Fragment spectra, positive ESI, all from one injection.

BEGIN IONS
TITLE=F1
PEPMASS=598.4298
135.121 25
161.137 21
175.150 22
189.168 20
199.023 21 C8H7O6+
203.183 24
217.033 41 C8H9O7+
243.213 19
273.256 17 C20H33+
367.335 19
369.350 100 C27H45+
370.355 50
385.349 22 C27H45O+
387.364 23 C27H47O+
END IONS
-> Best ion formula, uncertain: C33H60NO8+. Estimated probability 0.56. RT 6.6 min.

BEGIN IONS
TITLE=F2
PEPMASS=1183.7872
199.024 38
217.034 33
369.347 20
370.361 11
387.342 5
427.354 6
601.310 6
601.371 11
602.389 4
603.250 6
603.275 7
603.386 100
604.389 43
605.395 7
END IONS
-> The ion is C66H112NaO16+. Another ion of the same compound would help confirm this. Some main peaks are unassigned, so the spectrum may be mixed. RT 6.7 min.

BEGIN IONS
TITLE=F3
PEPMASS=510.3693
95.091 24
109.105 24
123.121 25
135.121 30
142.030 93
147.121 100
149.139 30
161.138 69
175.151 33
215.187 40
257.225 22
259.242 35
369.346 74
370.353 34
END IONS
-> The ion is C29H53NO4P+. Some main peaks are unassigned, so the spectrum may be mixed. RT 6.9 min.

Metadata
Source given for the study: animalia
Instrument: maXis
Preparation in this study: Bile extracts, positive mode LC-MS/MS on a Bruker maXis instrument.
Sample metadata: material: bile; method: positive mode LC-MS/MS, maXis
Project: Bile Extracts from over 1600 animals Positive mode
